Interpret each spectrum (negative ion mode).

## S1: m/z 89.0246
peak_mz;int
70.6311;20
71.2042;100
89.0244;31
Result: The ion is C3H5O3-. A better scan would help confirm this. Some main peaks are unassigned, so the spectrum may be mixed. Elutes at 1606 s. Energy setting: 37.

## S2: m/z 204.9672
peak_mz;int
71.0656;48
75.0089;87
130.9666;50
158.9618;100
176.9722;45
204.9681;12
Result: Likely inorganic or metal-containing ion. Confidence 0.80. Elutes at 1605 s. Energy setting: 37.

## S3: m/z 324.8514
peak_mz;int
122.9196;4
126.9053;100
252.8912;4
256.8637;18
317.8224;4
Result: Likely inorganic or metal-containing ion. Confidence 0.65. Elutes at 1606 s. Energy setting: 37.

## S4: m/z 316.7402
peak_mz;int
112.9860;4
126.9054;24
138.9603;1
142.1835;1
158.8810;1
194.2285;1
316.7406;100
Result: Likely inorganic or metal-containing ion. Confidence 0.65. Elutes at 1612 s. Energy setting: 37.

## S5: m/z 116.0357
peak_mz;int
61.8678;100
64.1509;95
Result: Ion formula probably C4H6NO3-. A better scan would help confirm this. Some main peaks are unassigned, so the spectrum may be mixed. Elutes at 1596 s. Energy setting: 37.

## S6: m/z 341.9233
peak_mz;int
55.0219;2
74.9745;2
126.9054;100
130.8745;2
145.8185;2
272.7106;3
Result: Likely inorganic or metal-containing ion. Confidence 0.65. Elutes at 1606 s. Energy setting: 37.

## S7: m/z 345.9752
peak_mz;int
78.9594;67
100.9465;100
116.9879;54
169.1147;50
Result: Likely inorganic or metal-containing ion. Confidence 0.65. Elutes at 1612 s. Energy setting: 37.

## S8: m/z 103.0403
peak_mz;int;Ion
59.0139;100;C2H3O2-
73.6631;9;
82.2304;7;
103.0406;12;C4H7O3- (precursor)
Result: The ion is C4H7O3-. A better scan would help confirm this. Confidence 0.98. Elutes at 1597 s. Energy setting: 37.

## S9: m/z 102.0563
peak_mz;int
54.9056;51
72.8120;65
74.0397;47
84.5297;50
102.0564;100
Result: Ion formula probably C4H8NO2-. May be an in-source fragment. Some main peaks are unassigned, so the spectrum may be mixed. Elutes at 1613 s. Energy setting: 37.

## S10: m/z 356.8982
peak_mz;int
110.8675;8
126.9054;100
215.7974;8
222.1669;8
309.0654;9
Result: Likely inorganic or metal-containing ion. Confidence 0.65. Elutes at 1605 s. Energy setting: 37.

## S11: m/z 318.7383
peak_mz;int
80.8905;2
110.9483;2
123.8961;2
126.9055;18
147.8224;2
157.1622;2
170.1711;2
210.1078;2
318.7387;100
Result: Likely inorganic or metal-containing ion. Confidence 0.65. Elutes at 1602 s. Energy setting: 37.

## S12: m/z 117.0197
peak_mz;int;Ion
68.6002;18;
73.0298;100;C3H5O2-
97.5434;19;
117.0197;28;C4H5O4- (precursor)
Result: The ion is C4H5O4-. A better scan would help confirm this. Confidence 0.96. Elutes at 1600 s. Energy setting: 37.

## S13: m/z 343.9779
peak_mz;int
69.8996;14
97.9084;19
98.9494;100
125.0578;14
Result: Likely inorganic or metal-containing ion. Confidence 0.65. Elutes at 1598 s. Energy setting: 37.

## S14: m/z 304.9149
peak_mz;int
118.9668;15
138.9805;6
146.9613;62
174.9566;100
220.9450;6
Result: Likely inorganic or metal-containing ion. Confidence 0.80. Elutes at 1610 s. Energy setting: 37.

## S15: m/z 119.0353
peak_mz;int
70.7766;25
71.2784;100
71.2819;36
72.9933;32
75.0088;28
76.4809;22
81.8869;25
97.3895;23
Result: The ion is C4H7O4-. Some main peaks are unassigned, so the spectrum may be mixed. Elutes at 1609 s. Energy setting: 37.

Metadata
Source: Mus musculus
Mass spectrometer: Thermo Q Exactive Plus Orbitrap
Treatment: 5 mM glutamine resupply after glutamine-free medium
Material: primary hepatocytes
Time: 60 min after glutamine
Genotype: wild type
This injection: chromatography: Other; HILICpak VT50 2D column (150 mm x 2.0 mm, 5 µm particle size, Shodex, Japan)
Data set: GLS2KO vs WT mouse hepatocytes
